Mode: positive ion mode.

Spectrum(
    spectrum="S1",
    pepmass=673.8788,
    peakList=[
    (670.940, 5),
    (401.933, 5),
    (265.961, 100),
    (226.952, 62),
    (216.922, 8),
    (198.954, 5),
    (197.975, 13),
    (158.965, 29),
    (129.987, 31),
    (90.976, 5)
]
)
Likely inorganic or metal-containing ion. Estimated probability 0.80. Retention 673 s.

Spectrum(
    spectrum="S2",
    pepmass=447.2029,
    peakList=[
    (390.191, 6),
    (188.144, 4),
    (134.070, 11),
    (133.067, 100, "C9H9O+"),
    (133.042, 6),
    (105.070, 13, "C8H9+")
]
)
Ion C24H31O8+, likely [M+H]+ of C24H30O8; structure open. Likely class: Benzene and substituted derivatives. Estimated probability 0.86. Retention 322 s.

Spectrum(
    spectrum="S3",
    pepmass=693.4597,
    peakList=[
    (693.462, 35, "precursor"),
    (367.194, 6),
    (312.299, 21),
    (311.296, 100, "C20H39O2+")
]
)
Ion formula probably C37H66NaO10+. Retention 473 s.

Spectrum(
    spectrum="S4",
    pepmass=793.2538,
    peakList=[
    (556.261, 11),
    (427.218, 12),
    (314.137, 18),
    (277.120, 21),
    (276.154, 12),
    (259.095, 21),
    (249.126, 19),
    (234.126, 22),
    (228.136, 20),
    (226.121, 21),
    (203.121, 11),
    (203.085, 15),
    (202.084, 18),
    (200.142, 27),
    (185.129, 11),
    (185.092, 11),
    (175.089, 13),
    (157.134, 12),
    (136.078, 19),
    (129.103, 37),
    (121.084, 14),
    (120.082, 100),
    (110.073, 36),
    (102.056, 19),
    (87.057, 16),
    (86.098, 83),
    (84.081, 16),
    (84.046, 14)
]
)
By mass alone: 136.078 C8H10NO+, 120.082 C8H10N+, 102.056 C4H8NO2+, 87.057 C3H7N2O+, 86.098 C5H12N+, 84.081 C5H10N+, 84.046 C4H6NO+. Retention 287 s.

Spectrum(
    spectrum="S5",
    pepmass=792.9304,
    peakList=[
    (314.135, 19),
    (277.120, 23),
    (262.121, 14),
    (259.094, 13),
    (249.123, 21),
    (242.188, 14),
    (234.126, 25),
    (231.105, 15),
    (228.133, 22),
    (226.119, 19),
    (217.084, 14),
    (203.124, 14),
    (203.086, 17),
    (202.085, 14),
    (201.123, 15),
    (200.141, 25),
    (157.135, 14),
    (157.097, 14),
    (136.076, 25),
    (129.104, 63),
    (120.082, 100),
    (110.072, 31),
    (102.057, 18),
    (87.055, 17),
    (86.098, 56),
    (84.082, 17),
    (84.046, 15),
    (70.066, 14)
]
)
By mass alone: 120.082 C8H10N+, 102.057 C4H8NO2+, 87.055 C3H7N2O+, 86.098 C5H12N+, 84.082 C5H10N+, 84.046 C4H6NO+, 70.066 C4H8N+. Retention 286 s.

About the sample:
Organism or sample type: Mus musculus
Acquired on: impact
Preparation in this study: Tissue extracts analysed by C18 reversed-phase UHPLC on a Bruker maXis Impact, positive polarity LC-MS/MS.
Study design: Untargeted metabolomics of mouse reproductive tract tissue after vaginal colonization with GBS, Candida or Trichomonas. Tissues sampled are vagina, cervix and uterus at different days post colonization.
Sample metadata: method: C18 RP-UHPLC positive maXis Impact; treatment: Trichomonas colonization; material: cervix
Accession: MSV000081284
